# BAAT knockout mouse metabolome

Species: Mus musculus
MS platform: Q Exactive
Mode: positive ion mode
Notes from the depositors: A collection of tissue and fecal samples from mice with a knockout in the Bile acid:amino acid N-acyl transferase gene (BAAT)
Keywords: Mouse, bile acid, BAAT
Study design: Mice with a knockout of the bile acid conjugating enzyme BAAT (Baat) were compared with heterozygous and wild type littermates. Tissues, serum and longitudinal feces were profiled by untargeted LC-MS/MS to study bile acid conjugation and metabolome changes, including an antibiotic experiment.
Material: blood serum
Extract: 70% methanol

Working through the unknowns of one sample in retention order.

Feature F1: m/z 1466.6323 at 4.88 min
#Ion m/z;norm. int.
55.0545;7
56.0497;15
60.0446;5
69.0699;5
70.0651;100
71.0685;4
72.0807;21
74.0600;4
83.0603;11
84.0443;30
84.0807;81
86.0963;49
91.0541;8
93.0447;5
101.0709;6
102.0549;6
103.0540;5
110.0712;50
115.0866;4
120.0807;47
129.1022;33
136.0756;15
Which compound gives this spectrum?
Low-mass fragments fit 136.0756 C8H10NO+, 129.1022 C6H13N2O+, 120.0807 C8H10N+, 110.0712 C5H8N3+, 103.0540 C8H7+, 102.0549 C4H8NO2+, 101.0709 C4H9N2O+, 91.0541 C7H7+, 86.0963 C5H12N+, 84.0807 C5H10N+, 84.0443 C4H6NO+, 83.0603 C4H7N2+, 72.0807 C4H10N+, 70.0651 C4H8N+, 56.0497 C3H6N+, 55.0545 C4H7+. Possible markers: 136.0756 (tyrosine immonium), 120.0807 (phenylalanine immonium), 110.0712 (histidine immonium). No formula scored well. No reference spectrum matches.

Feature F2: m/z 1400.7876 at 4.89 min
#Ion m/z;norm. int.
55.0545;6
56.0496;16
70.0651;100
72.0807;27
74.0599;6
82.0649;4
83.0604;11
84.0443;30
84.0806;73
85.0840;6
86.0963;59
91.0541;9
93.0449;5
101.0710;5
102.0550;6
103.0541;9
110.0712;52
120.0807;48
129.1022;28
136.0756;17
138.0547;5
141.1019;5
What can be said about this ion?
Low-mass fragments fit 141.1019 C7H13N2O+, 136.0756 C8H10NO+, 129.1022 C6H13N2O+, 120.0807 C8H10N+, 110.0712 C5H8N3+, 103.0541 C8H7+, 102.0550 C4H8NO2+, 101.0710 C4H9N2O+, 93.0449 C5H5N2+, 91.0541 C7H7+, 86.0963 C5H12N+, 84.0806 C5H10N+, 84.0443 C4H6NO+, 83.0604 C4H7N2+, 74.0599 C3H8NO+, 72.0807 C4H10N+, 70.0651 C4H8N+, 56.0496 C3H6N+, 55.0545 C4H7+. Possible markers: 136.0756 (tyrosine immonium), 120.0807 (phenylalanine immonium), 110.0712 (histidine immonium). No formula scored well. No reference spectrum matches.

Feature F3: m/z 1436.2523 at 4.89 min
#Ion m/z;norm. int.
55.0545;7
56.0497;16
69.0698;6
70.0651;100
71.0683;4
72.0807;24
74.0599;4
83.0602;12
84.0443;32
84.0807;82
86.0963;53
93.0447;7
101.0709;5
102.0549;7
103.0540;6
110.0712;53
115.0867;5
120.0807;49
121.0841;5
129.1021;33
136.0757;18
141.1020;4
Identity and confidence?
Low-mass fragments fit 136.0757 C8H10NO+, 129.1021 C6H13N2O+, 120.0807 C8H10N+, 115.0867 C5H11N2O+, 110.0712 C5H8N3+, 103.0540 C8H7+, 102.0549 C4H8NO2+, 101.0709 C4H9N2O+, 93.0447 C5H5N2+, 86.0963 C5H12N+, 84.0807 C5H10N+, 84.0443 C4H6NO+, 83.0602 C4H7N2+, 72.0807 C4H10N+, 70.0651 C4H8N+, 69.0698 C5H9+, 56.0497 C3H6N+, 55.0545 C4H7+. Possible markers: 136.0757 (tyrosine immonium), 120.0807 (phenylalanine immonium), 110.0712 (histidine immonium). No formula scored well. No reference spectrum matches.

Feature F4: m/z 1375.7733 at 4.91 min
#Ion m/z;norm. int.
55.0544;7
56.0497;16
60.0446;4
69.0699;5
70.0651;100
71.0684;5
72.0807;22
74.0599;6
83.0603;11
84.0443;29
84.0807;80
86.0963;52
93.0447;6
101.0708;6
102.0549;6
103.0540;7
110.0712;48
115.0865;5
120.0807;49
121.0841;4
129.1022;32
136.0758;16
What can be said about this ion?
Low-mass fragments fit 136.0758 C8H10NO+, 129.1022 C6H13N2O+, 120.0807 C8H10N+, 115.0865 C5H11N2O+, 110.0712 C5H8N3+, 103.0540 C8H7+, 102.0549 C4H8NO2+, 101.0708 C4H9N2O+, 93.0447 C5H5N2+, 86.0963 C5H12N+, 84.0807 C5H10N+, 84.0443 C4H6NO+, 83.0603 C4H7N2+, 74.0599 C3H8NO+, 72.0807 C4H10N+, 70.0651 C4H8N+, 69.0699 C5H9+, 56.0497 C3H6N+, 55.0544 C4H7+. Possible markers: 136.0758 (tyrosine immonium), 120.0807 (phenylalanine immonium), 110.0712 (histidine immonium). No formula scored well. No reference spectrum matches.

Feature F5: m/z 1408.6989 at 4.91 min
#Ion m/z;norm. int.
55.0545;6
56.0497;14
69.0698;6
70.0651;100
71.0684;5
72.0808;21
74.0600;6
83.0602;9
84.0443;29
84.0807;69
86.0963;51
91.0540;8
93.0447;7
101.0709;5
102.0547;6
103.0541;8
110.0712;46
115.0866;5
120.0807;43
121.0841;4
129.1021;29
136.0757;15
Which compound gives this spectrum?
Low-mass fragments fit 136.0757 C8H10NO+, 129.1021 C6H13N2O+, 120.0807 C8H10N+, 110.0712 C5H8N3+, 103.0541 C8H7+, 102.0547 C4H8NO2+, 93.0447 C5H5N2+, 91.0540 C7H7+, 86.0963 C5H12N+, 84.0807 C5H10N+, 84.0443 C4H6NO+, 83.0602 C4H7N2+, 74.0600 C3H8NO+, 72.0808 C4H10N+, 70.0651 C4H8N+, 69.0698 C5H9+, 56.0497 C3H6N+, 55.0545 C4H7+. Possible markers: 136.0757 (tyrosine immonium), 120.0807 (phenylalanine immonium), 110.0712 (histidine immonium). No formula scored well. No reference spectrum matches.

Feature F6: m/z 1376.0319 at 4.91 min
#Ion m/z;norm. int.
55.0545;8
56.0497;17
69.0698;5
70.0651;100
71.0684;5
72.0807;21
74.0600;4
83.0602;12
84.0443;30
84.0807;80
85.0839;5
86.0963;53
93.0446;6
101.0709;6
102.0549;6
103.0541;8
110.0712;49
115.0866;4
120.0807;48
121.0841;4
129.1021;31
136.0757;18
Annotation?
Low-mass fragments fit 136.0757 C8H10NO+, 129.1021 C6H13N2O+, 120.0807 C8H10N+, 110.0712 C5H8N3+, 103.0541 C8H7+, 102.0549 C4H8NO2+, 101.0709 C4H9N2O+, 93.0446 C5H5N2+, 86.0963 C5H12N+, 84.0807 C5H10N+, 84.0443 C4H6NO+, 83.0602 C4H7N2+, 72.0807 C4H10N+, 70.0651 C4H8N+, 56.0497 C3H6N+, 55.0545 C4H7+. Possible markers: 136.0757 (tyrosine immonium), 120.0807 (phenylalanine immonium), 110.0712 (histidine immonium). No formula scored well. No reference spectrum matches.

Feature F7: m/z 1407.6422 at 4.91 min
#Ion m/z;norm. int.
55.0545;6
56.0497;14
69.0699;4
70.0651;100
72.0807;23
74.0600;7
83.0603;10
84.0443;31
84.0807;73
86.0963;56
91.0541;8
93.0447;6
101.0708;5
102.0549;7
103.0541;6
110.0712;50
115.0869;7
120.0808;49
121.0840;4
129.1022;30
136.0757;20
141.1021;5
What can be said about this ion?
Low-mass fragments fit 136.0757 C8H10NO+, 129.1022 C6H13N2O+, 120.0808 C8H10N+, 115.0869 C5H11N2O+, 110.0712 C5H8N3+, 103.0541 C8H7+, 102.0549 C4H8NO2+, 93.0447 C5H5N2+, 91.0541 C7H7+, 86.0963 C5H12N+, 84.0807 C5H10N+, 84.0443 C4H6NO+, 83.0603 C4H7N2+, 74.0600 C3H8NO+, 72.0807 C4H10N+, 70.0651 C4H8N+, 56.0497 C3H6N+, 55.0545 C4H7+. Possible markers: 136.0757 (tyrosine immonium), 120.0808 (phenylalanine immonium), 110.0712 (histidine immonium). No formula scored well. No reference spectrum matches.

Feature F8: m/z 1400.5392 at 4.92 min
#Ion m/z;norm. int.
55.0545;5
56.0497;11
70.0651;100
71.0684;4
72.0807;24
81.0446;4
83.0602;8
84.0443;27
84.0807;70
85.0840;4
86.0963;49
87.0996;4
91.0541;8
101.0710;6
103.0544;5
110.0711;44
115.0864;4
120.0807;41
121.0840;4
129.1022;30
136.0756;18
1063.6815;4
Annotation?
Low-mass fragments fit 136.0756 C8H10NO+, 129.1022 C6H13N2O+, 120.0807 C8H10N+, 110.0711 C5H8N3+, 101.0710 C4H9N2O+, 91.0541 C7H7+, 86.0963 C5H12N+, 84.0807 C5H10N+, 84.0443 C4H6NO+, 83.0602 C4H7N2+, 72.0807 C4H10N+, 70.0651 C4H8N+, 56.0497 C3H6N+. Possible markers: 136.0756 (tyrosine immonium), 120.0807 (phenylalanine immonium), 110.0711 (histidine immonium). No formula scored well. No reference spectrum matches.
